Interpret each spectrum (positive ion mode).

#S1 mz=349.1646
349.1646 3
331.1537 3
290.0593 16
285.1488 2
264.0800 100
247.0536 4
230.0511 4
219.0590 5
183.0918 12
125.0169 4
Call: Ion C19H25O6+, likely [M+H]+ of C19H24O6; structure open. Eluted at 4.8 min.

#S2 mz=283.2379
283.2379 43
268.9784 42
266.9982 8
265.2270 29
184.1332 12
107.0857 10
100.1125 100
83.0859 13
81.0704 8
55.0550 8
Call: Precursor loses H2O to 265.2270. Fragments with one fitting formula: 107.0857 C8H11+, 100.1125 C6H14N+, 83.0859 C6H11+, 81.0704 C6H9+. Eluted at 4.8 min.

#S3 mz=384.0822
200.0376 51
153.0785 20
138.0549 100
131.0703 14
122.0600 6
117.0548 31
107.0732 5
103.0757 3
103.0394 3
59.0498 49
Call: Tentatively Pantoprazole, COc1ccnc(CS(=O)c2nc3cc(OC(F)F)ccc3[nH]2)c1OC (C16H15F2N3O4S, [M+H]+). Eluted at 4.7 min.
Structure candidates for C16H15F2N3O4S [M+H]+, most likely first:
Pantoprazole, COc1ccnc(CS(=O)c2nc3cc(OC(F)F)ccc3[nH]2)c1OC, p=0.52
COc1ccnc(CS(=O)c2nc3c(F)c(OC)ccc3n2F)c1OC, p=0.05
COc1ccnc(CS(=O)c2nc3ccc(C(O)(F)F)cc3[nH]2)c1OC, p=0.03
not listed, p=0.40
Annotated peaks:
200.0376 C8H10NO3S+
153.0785 C8H11NO2+•
138.0549 C7H8NO2+
131.0703 C6H11O3+
122.0600 C7H8NO+
117.0548 C5H9O3+
59.0498 C3H7O+

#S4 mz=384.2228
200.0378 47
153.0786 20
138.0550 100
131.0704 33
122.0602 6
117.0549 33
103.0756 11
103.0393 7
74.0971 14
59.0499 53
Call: Ion formula C16H34NO9+; adduct and structure open. A better scan would help confirm this. Eluted at 4.7 min.
Annotated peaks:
153.0786 C8H11NO2+•
131.0704 C6H11O3+
117.0549 C5H9O3+
103.0756 C5H11O2+
103.0393 C4H7O3+
59.0499 C3H7O+

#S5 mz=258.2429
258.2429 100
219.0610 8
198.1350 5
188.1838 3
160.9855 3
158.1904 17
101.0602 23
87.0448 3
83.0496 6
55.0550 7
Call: Fragments with one fitting formula: 158.1904 C10H24N+, 101.0602 C5H9O2+. Eluted at 4.8 min.

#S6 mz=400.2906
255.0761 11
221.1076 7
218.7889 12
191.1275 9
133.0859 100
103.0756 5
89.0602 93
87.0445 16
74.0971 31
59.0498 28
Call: Best ion formula, uncertain: C18H42NO8+. Eluted at 4.6 min.
Annotated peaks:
191.1275 C9H19O4+
133.0859 C6H13O3+
103.0756 C5H11O2+
89.0602 C4H9O2+
87.0445 C4H7O2+
59.0498 C3H7O+

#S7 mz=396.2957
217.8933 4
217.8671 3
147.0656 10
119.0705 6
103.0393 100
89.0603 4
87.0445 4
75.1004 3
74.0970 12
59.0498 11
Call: Best ion formula, uncertain: C19H42NO7+. This spectrum alone may not be enough to confirm it. Eluted at 4.8 min.
Annotated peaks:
147.0656 C6H11O4+
119.0705 C5H11O3+
103.0393 C4H7O3+
59.0498 C3H7O+

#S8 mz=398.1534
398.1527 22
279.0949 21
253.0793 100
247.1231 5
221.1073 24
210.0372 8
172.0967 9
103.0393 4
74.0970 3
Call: [M+H]+ of C21H23N3O3S, probably O=C(O)COCCN1CCN(C2=Nc3ccccc3Sc3ccccc32)CC1. Eluted at 4.5 min.
Structure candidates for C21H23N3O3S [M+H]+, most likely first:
O=C(O)COCCN1CCN(C2=Nc3ccccc3Sc3ccccc32)CC1, p=0.75
not listed, p=0.25
Annotated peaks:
398.1527 C21H24N3O3S+ (precursor)
279.0949 C17H15N2S+
253.0793 C15H13N2S+
247.1231 C17H15N2+
221.1073 C15H13N2+
210.0372 C13H8NS+ (*C1=Nc2ccccc2Sc2ccccc21)
172.0967 C8H14NO3+
103.0393 C4H7O3+ (*CCOCC(=O)O)

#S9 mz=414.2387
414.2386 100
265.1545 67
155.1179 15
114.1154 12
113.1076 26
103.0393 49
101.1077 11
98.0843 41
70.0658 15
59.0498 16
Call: Ion C23H32N3O4+, likely [M+H]+ of C23H31N3O4; structure open. Eluted at 4.7 min.
Structure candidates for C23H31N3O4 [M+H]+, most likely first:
Cc1cccc(C)c1NC(=O)CN1CCN(CC(O)COc2ccccc2O)CC1, p=0.30
Cc1cccc(C)c1NC(=O)CN1CCN(CC(O)COc2ccc(O)cc2)CC1 (in silico), p=0.05
not listed, p=0.65
Annotated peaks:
414.2386 C23H32N3O4+ (precursor)
265.1545 C14H21N2O3+
155.1179 C8H15N2O+
113.1076 C6H13N2+
103.0393 C4H7O3+
101.1077 C5H13N2+
70.0658 C4H8N+
59.0498 C3H7O+

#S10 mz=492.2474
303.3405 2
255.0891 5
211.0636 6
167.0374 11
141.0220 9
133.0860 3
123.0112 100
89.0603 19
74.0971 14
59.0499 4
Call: Best ion formula, uncertain: C19H42NO11S+. Eluted at 4.9 min.
Structure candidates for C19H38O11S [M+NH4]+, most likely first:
CC(C)(C)OC(=O)COCCOCCOCCOCCOCCOCCOS(C)(=O)=O (in silico), p=0.20
not listed, p=0.80
Annotated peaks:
211.0636 C7H15O5S+
167.0374 C5H11O4S+
141.0220 C3H9O4S+
123.0112 C3H7O3S+
89.0603 C4H9O2+

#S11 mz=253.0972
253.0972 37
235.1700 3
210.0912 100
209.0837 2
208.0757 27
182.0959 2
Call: [M+H]+ of C15H12N2O2, probably Oxcarbazepine, NC(=O)N1c2ccccc2CC(=O)c2ccccc21. Eluted at 5.0 min.
Structure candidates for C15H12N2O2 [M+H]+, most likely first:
Oxcarbazepine, NC(=O)N1c2ccccc2CC(=O)c2ccccc21, p=0.71
NC(=O)N1C2=CC3OC3C=C2C=Cc2ccccc21, p=0.10
Carbamazepine-10,11-epoxide, NC(=O)N1c2ccccc2C2OC2c2ccccc21, p=0.04
2-Hydroxycarbamazepine, NC(=O)N1c2ccccc2C=Cc2cc(O)ccc21, p=0.03
not listed, p=0.12
Annotated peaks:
253.0972 C15H13N2O2+ (precursor)
210.0912 C14H12NO+
208.0757 C14H10NO+

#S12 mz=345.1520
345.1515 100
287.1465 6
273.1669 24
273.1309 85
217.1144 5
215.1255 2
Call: Ion C14H26NaO8+, likely [M+Na]+ of C14H26O8; structure open. Eluted at 4.6 min.
Structure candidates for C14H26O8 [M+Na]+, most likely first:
C=COCCOCCOCCOCCOCCOCC(=O)O, p=0.08
O=CCCOCCOCCOCCOCCOCCC(=O)O, p=0.08
not listed, p=0.84
Annotated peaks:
345.1515 C14H26NaO8+ (precursor)
287.1465 C12H24NaO6+
273.1669 C12H26NaO5+
273.1309 C11H22NaO6+

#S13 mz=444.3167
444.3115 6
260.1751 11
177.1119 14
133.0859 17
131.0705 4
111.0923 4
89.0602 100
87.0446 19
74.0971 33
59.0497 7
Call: Best ion formula, uncertain: C20H46NO9+. Likely class: Organooxygen compounds. Eluted at 4.8 min.
Annotated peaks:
177.1119 C8H17O4+
133.0859 C6H13O3+
131.0705 C6H11O3+
89.0602 C4H9O2+
87.0446 C4H7O2+
59.0497 C3H7O+

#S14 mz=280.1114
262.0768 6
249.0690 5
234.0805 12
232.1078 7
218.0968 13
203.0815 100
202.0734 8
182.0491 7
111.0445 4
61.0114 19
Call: Tentative formulas, best first: C13H18N3O2S+ (54% of fragment height). If right, neutral C13H17N3O2S, [M+H]+. Assuming C13H18N3O2S+: assigned ions: 249.0690 C12H13N2O2S+, 232.1078 C12H14N3O2+, 203.0815 C11H11N2O2+, 111.0445 C6H7O2+, 61.0114 C2H5S+. Eluted at 4.7 min.

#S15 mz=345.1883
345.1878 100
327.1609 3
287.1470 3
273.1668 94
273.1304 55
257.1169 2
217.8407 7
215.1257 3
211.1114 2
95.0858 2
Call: Ion C15H30NaO7+, likely [M+Na]+ of C15H30O7; structure open. Eluted at 4.7 min.
Structure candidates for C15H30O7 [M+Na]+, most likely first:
CC(O)COC(C)COC(C)COC(C)COC(C)C(=O)O (in silico), p=0.16
CC(O)COC(C)COC(C)COC(C)COCCC(=O)O, p=0.05
not listed, p=0.79
Annotated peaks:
345.1878 C15H30NaO7+ (precursor)
273.1668 C12H26NaO5+
273.1304 C11H22NaO6+

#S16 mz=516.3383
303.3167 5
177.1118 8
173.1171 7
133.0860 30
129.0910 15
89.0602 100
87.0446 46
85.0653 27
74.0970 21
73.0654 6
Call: Ion formula C23H50NO11+; adduct and structure open. A better scan would help confirm this. Eluted at 4.9 min.
Annotated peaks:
177.1118 C8H17O4+
173.1171 C9H17O3+
133.0860 C6H13O3+
129.0910 C7H13O2+
89.0602 C4H9O2+
87.0446 C4H7O2+
85.0653 C5H9O+
73.0654 C4H9O+

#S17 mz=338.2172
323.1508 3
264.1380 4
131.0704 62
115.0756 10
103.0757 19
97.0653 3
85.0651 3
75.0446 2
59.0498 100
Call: Best ion formula, uncertain: C15H32NO7+. Eluted at 4.9 min.
Annotated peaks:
131.0704 C6H11O3+
115.0756 C6H11O2+
103.0757 C5H11O2+
59.0498 C3H7O+

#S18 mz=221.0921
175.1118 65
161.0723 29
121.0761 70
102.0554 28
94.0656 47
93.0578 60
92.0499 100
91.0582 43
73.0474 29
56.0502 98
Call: Ion C11H13N2O3+, likely [M+H]+ of C11H12N2O3; structure open. Eluted at 4.7 min.
Annotated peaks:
121.0761 C7H9N2+
102.0554 C4H8NO2+
94.0656 C6H8N+
93.0578 C6H7N+•
92.0499 C6H6N+
56.0502 C3H6N+

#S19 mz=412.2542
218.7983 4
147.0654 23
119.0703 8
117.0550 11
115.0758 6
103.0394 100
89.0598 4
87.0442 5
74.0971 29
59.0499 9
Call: Best ion formula, uncertain: C18H38NO9+. Eluted at 4.8 min.
Annotated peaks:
147.0654 C6H11O4+
119.0703 C5H11O3+
117.0550 C5H9O3+
115.0758 C6H11O2+
103.0394 C4H7O3+
89.0598 C4H9O2+
87.0442 C4H7O2+
59.0499 C3H7O+

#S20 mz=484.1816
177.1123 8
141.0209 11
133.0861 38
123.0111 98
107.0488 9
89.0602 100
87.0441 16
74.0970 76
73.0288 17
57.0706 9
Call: Fragments with one fitting formula: 133.0861 C6H13O3+, 107.0488 C7H7O+, 89.0602 C4H9O2+, 87.0441 C4H7O2+, 74.0970 C4H12N+, 73.0288 C3H5O2+. Possible markers: 133.0861 (polyethylene glycol unit), 89.0602 (polyethylene glycol unit). Eluted at 4.9 min.

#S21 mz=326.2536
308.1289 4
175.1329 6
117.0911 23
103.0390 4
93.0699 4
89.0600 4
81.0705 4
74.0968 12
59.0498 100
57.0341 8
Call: Tentatively PPG (5), CC(O)COC(C)COC(C)COC(C)COC(C)CO (C15H32O6, [M+NH4]+). Eluted at 4.6 min.
Structure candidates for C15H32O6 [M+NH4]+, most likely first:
PPG (5), CC(O)COC(C)COC(C)COC(C)COC(C)CO, p=0.68
OCCCOCCCOCCCOCCCOCCCO, p=0.09
CC(O)COCC(C)OC(C)COCC(C)OC(C)CO, p=0.03
not listed, p=0.20
Annotated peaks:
175.1329 C9H19O3+
117.0911 C6H13O2+
103.0390 C4H7O3+
89.0600 C4H9O2+
59.0498 C3H7O+
57.0341 C3H5O+

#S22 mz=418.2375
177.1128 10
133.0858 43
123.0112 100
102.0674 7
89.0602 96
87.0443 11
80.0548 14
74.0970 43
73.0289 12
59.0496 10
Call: Tentative formulas, best first: C19H36N3O5S+ (77% of fragment height). Fragments with one fitting formula: 133.0858 C6H13O3+, 89.0602 C4H9O2+, 87.0443 C4H7O2+, 74.0970 C4H12N+, 73.0289 C3H5O2+, 59.0496 C3H7O+. Possible markers: 133.0858 (polyethylene glycol unit), 89.0602 (polyethylene glycol unit). Eluted at 4.5 min.

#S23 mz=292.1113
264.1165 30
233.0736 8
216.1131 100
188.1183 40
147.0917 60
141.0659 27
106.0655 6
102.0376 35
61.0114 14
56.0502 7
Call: Ion C14H18N3O2S+, likely [M+H]+ of C14H17N3O2S; structure open. Eluted at 4.6 min.
Annotated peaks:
264.1165 C13H18N3OS+
216.1131 C12H14N3O+
188.1183 C11H14N3+
147.0917 C9H11N2+
141.0659 C6H9N2O2+
106.0655 C7H8N+
102.0376 C4H8NS+
61.0114 C2H5S+
56.0502 C3H6N+

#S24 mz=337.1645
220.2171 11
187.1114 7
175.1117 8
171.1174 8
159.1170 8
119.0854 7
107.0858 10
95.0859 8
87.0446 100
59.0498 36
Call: Ion C18H25O6+, likely [M+H]+ of C18H24O6; structure open. Eluted at 5.0 min.
Annotated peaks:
187.1114 C13H15O+
175.1117 C12H15O+
171.1174 C13H15+
159.1170 C12H15+
119.0854 C9H11+
107.0858 C8H11+
95.0859 C7H11+
87.0446 C4H7O2+
59.0498 C3H7O+

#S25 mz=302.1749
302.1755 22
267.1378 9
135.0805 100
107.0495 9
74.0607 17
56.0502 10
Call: Tentatively 4-[2-[4-(3-amino-2-hydroxypropoxy)phenyl]propan-2-yl]phenol, CC(C)(c1ccc(O)cc1)c1ccc(OCC(O)CN)cc1 (C18H23NO3, [M+H]+). Eluted at 4.6 min.
Structure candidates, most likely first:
4-[2-[4-(3-amino-2-hydroxypropoxy)phenyl]propan-2-yl]phenol, CC(C)(c1ccc(O)cc1)c1ccc(OCC(O)CN)cc1 as [M+H]+, p=0.61
4-[2-[4-(oxiran-2-ylmethoxy)phenyl]propan-2-yl]phenol, CC(C)(c1ccc(O)cc1)c1ccc(OCC2CO2)cc1 as [M+NH4]+, p=0.03
not listed, p=0.36
Annotated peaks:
302.1755 C18H24NO3+ (precursor)
267.1378 C18H19O2+
135.0805 C9H11O+
107.0495 C7H7O+
74.0607 C3H8NO+
56.0502 C3H6N+

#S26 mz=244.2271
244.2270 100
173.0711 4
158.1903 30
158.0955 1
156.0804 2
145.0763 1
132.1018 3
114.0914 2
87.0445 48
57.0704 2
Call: [M]+ of C14H30NO2, probably 3-carboxypropyl-dimethyl-octylazanium, CCCCCCCC[N+](C)(C)CCCC(=O)O. Eluted at 4.5 min.
Structure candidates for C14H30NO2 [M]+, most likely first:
3-carboxypropyl-dimethyl-octylazanium, CCCCCCCC[N+](C)(C)CCCC(=O)O, p=0.76
not listed, p=0.24
Annotated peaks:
244.2270 C14H30NO2+ (precursor)
158.1903 C10H24N+
132.1018 C6H14NO2+
87.0445 C4H7O2+ (*CCCC(=O)O)

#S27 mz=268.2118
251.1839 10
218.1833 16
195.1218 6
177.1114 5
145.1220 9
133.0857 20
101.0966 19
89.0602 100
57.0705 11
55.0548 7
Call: [M+NH4]+ of C12H26O5, probably Tetraethyleneglycol monobutyl ether, CCCCOCCOCCOCCOCCO. Eluted at 4.8 min.
Structure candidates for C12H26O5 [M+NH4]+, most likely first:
Tetraethyleneglycol monobutyl ether, CCCCOCCOCCOCCOCCO, p=0.87
not listed, p=0.13
Annotated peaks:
145.1220 C8H17O2+ (*CCOCCOCCCC)
133.0857 C6H13O3+ (*CCOCCOCCO)
101.0966 C6H13O+ (*CCOCCCC)
89.0602 C4H9O2+ (*CCOCCO)
57.0705 C4H9+ (*CCCC)
55.0548 C4H7+

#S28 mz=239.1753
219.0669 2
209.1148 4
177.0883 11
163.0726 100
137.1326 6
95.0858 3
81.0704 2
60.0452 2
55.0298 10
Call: Best ion formula, uncertain: C13H23N2O2+. This ion alone may not settle the call. Much of the strong signal is not assigned to this ion. Eluted at 5.0 min.

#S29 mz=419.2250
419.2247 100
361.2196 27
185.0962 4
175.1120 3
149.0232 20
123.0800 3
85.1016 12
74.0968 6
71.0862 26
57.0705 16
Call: Tentatively CC(C)(C)OC(=O)COCCOCCOCCOCCOCCOCCO (C18H36O9, [M+Na]+). This ion alone may not settle the call. Eluted at 4.8 min.
Annotated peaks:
419.2247 C18H36NaO9+ (precursor)
361.2196 C16H34NaO7+
185.0962 C13H13O+
175.1120 C12H15O+
149.0232 C8H5O3+
123.0800 C8H11O+
85.1016 C6H13+
71.0862 C5H11+
57.0705 C4H9+

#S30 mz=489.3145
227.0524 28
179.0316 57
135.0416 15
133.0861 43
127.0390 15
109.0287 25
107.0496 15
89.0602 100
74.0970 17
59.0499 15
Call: Fragments with one fitting formula: 133.0861 C6H13O3+, 127.0390 C6H7O3+, 109.0287 C6H5O2+, 107.0496 C7H7O+, 89.0602 C4H9O2+, 74.0970 C4H12N+. Possible markers: 133.0861 (polyethylene glycol unit), 89.0602 (polyethylene glycol unit). Eluted at 4.9 min.

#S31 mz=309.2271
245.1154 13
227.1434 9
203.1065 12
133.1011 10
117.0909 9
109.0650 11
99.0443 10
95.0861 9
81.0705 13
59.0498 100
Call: Best ion formula, uncertain: C15H33O6+. Eluted at 4.9 min.
Structure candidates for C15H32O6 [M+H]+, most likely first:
PPG (5), CC(O)COC(C)COC(C)COC(C)COC(C)CO, p=0.14
2-[2-(2-hydroxypropoxy)propoxy]-7-methyloctane-1,5,7-triol, CC(O)COC(C)COC(CO)CCC(O)CC(C)(C)O, p=0.04
CC(O)COC(C)COCC(C)OCC(C)OCC(C)O, p=0.03
not listed, p=0.79
Annotated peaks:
133.1011 C10H13+
117.0909 C6H13O2+
109.0650 C7H9O+
99.0443 C5H7O2+
95.0861 C7H11+
81.0705 C6H9+
59.0498 C3H7O+

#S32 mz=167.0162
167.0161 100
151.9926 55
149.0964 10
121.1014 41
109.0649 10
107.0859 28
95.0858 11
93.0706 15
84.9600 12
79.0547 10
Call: Fragments with one fitting formula: 79.0547 C6H7+. Eluted at 5.0 min.

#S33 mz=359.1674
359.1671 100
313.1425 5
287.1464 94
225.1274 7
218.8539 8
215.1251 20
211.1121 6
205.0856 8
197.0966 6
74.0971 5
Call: Ion C15H28NaO8+, likely [M+Na]+ of C15H28O8; structure open. A better scan would help confirm this. Eluted at 4.8 min.
Structure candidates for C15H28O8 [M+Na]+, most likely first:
C=COCCOCCOCCOCCOCCOCCC(=O)O, p=0.11
not listed, p=0.89
Annotated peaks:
359.1671 C15H28NaO8+ (precursor)
287.1464 C12H24NaO6+
215.1251 C9H20NaO4+
205.0856 C12H13O3+
197.0966 C14H13O+

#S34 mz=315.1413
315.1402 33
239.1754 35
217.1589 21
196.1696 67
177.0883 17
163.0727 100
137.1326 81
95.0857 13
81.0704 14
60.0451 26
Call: Fragments with one fitting formula: 137.1326 C10H17+, 95.0857 C7H11+, 81.0704 C6H9+. Eluted at 5.0 min.

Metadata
Source given for the study: environmental samples
MS platform: Q Exactive HF
Preparation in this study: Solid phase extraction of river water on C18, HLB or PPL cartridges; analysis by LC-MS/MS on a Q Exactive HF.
Run details: material: river water dissolved organic matter; extract: PPL solid phase extraction
Dataset: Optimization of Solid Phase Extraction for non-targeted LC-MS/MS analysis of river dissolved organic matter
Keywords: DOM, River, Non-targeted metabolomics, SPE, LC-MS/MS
